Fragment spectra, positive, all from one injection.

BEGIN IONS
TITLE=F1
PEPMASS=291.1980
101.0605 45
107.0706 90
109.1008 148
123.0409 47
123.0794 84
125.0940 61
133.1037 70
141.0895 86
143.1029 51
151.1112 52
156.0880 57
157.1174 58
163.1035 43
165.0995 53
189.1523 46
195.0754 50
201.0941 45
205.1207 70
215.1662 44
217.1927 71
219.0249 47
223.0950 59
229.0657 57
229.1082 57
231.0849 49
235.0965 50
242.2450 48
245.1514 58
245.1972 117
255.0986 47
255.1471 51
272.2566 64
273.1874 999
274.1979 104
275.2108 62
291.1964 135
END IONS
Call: Tentative formulas, best first: C15H31O3S+ 0.67. The first would be C15H30O3S as [M+H]+. Under C15H31O3S+: assigned ions: 273.1874 C15H29O2S+, 151.1112 C10H15O+, 141.0895 C8H13O2+, 133.1037 C7H17S+, 123.0794 C8H11O+, 109.1008 C8H13+, 107.0706 C4H11O3+, 101.0605 C5H9O2+. Losses from the precursor: H2O to 273.1874. Eluted at 5.0 min.

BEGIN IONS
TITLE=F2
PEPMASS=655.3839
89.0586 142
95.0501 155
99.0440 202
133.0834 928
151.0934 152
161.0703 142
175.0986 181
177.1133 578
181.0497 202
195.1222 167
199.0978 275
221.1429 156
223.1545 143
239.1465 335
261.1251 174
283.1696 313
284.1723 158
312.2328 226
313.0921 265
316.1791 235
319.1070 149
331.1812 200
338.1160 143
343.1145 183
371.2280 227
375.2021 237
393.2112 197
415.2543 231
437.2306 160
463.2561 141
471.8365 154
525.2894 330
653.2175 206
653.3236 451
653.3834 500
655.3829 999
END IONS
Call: Low-mass fragments fit 95.0501 C6H7O+, 89.0586 C4H9O2+. Eluted at 3.6 min.

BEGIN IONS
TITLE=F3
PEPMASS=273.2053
79.0553 113 C6H7+ (C9H22O4 lost)
81.0691 114 C6H9+ (C9H20O4 lost)
87.0432 151 C4H7O2+ (C11H22O2 lost)
93.0703 141 C7H9+ (C8H20O4 lost)
104.0728 96
107.0676 114
109.1009 127 C8H13+ (C7H16O4 lost)
121.1080 151
123.0798 104 C8H11O+ (C7H18O3 lost)
126.0628 97
137.0944 169
139.1175 94
149.1267 92
157.1219 107 C9H17O2+ (C6H12O2 lost)
159.1146 95
163.1478 817 C12H19+ (C3H10O4 lost)
181.1594 999 C12H21O+ (C3H8O3 lost)
182.1603 244
195.0739 114
196.1366 113
197.1149 223
199.1756 197
200.1649 92
211.1256 107
217.1935 96
227.2483 93
237.1828 143 C15H25O2+ (2 H2O lost)
249.0917 92
254.1234 166
254.2493 102
255.1969 709 C15H27O3+ (H2O lost)
256.1955 135
257.1537 114
259.0763 126
271.2675 92
273.2044 573 C15H29O4+ (precursor)
END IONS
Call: Likely formula C15H28O4 ([M+H]+, ion C15H29O4+). Eluted at 5.6 min.

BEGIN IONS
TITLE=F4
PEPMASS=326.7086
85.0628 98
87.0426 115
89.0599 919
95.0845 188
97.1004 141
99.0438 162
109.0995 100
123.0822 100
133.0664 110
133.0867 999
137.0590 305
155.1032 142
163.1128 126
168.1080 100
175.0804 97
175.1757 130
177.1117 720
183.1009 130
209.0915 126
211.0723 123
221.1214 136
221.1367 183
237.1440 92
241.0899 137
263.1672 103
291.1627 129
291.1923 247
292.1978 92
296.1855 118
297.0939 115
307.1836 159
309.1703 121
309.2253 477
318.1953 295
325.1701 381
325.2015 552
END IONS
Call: Low-mass fragments fit 97.1004 C7H13+, 89.0599 C4H9O2+. Eluted at 3.2 min.

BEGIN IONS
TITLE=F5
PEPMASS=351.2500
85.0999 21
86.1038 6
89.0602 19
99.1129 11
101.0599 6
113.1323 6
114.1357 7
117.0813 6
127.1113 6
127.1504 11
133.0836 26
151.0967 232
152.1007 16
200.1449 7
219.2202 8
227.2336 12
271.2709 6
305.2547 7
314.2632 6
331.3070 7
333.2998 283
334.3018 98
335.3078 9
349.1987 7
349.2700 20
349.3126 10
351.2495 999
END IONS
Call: Composition C19H36NaO4+; not identified further. Another ion of the same compound would help confirm this. Eluted at 7.0 min.

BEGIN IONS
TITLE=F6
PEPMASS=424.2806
97.1009 15 C7H13+
99.0790 34
110.0744 20
133.1005 17 C10H13+
151.0744 19 C9H11O2+
156.0763 78 C6H10N3O2+
156.1038 15
157.1223 32 C9H17O2+
171.1017 18 C9H15O3+
175.1347 18 C12H17N+•
180.9865 19
189.0536 22 C11H9O3+
213.1113 25 C11H17O4+
217.1102 31 C13H15NO2+•
217.1418 16
225.1051 19
227.1278 19 C12H19O4+ (C10H19N3O lost)
228.1276 21
228.1548 15
231.1236 75 C11H19O5+ (C11H19N3 lost)
245.1392 57 C12H21O5+ (C10H17N3 lost)
251.1600 19 C10H23N2O5+ (C12H15N lost)
275.1259 20
276.1448 15
341.1447 18
378.2716 170 C21H36N3O3+ (CH2O2 lost)
379.2785 29
380.2838 34
387.2026 60
390.2332 16
407.2031 20
407.2353 21
407.3030 20
422.2195 29
422.2639 32
424.2798 999 C22H38N3O5+ (precursor)
END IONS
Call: Tentative composition C22H38N3O5+. Eluted at 4.0 min.
Structure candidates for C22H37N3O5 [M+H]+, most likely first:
O=C(O)CCCCCCCCCCCCCCC(=O)NC(Cc1cnc[nH]1)C(=O)O (in silico), p=0.11
other, p=0.89

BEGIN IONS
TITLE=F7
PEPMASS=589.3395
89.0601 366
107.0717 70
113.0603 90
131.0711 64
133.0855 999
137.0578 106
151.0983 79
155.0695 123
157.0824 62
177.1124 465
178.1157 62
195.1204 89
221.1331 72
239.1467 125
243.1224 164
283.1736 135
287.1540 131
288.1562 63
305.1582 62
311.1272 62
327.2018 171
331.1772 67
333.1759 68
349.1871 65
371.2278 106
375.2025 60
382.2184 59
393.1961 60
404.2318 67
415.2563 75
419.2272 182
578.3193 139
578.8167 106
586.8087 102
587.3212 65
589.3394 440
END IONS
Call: Low-mass fragments fit 113.0603 C6H9O2+, 89.0601 C4H9O2+. Eluted at 3.5 min.

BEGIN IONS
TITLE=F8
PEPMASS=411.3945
149.0968 23
171.1410 22
173.1300 25
223.1348 28
224.1993 31
320.2948 359
321.2952 62
338.3057 999 C21H40NO2+ (C4H11N lost)
339.3092 200
340.3083 29
409.2216 65
409.2506 46
411.3949 892 C25H51N2O2+ (precursor)
END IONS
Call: Tentative composition C25H51N2O2+. Eluted at 5.1 min.
Structure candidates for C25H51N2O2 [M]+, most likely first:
CCCCCCC(O)CC=CCCCCCCCC(=O)NCCC[N+](C)(C)CC, p=0.14
other, p=0.86

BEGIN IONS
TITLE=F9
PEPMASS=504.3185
133.0846 236 C6H13O3+
137.1339 56
143.1059 112 C8H15O2+
157.0892 48
159.1162 86 C12H15+
163.0766 55
177.1102 65
191.1041 62
195.1307 50
201.1296 46 C11H21OS+
225.1178 78
235.1412 57
239.1506 277 C13H21NO3+•
240.1526 60
241.1547 58
247.1723 65 C13H27O2S+
261.2212 46 C18H29O+
281.2116 87
305.2428 50
317.1716 66
320.2962 72 C21H38NO+ (CH12O8S lost)
345.2473 57 C19H37O3S+ (C3H13NO6 lost)
361.2056 51
407.3362 849 C22H47O6+ (H3NO3S lost)
408.3328 170 C21H46NO6+ (CH4O3S lost)
409.3416 63
424.3622 999
425.3697 320
426.3752 47
435.3282 49
453.3405 97
469.2821 52 C22H45O8S+ (H2O + NH3 lost)
483.3023 49
501.2771 129
502.2794 75
502.3319 60
END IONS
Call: Tentative composition C22H50NO9S+. Eluted at 5.9 min.

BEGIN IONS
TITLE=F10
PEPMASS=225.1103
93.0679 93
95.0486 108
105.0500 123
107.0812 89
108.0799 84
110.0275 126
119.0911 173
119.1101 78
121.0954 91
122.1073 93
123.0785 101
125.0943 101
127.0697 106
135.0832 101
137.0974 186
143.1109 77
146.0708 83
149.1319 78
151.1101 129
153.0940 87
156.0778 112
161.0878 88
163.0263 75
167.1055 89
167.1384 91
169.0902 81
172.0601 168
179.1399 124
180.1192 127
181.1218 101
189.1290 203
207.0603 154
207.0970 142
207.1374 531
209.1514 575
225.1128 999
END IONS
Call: Losses from the precursor: C2H2O3 to 151.1101, C5H8O4 to 93.0679. Low-mass fragments fit 149.1319 C11H17+. Eluted at 2.6 min.

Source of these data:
Organism listed for the study: Homo sapiens
Acquired on: maXis
Preparation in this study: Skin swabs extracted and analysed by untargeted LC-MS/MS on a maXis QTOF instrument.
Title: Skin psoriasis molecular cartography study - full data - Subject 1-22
Keywords: Skin, Psoriasis
MassIVE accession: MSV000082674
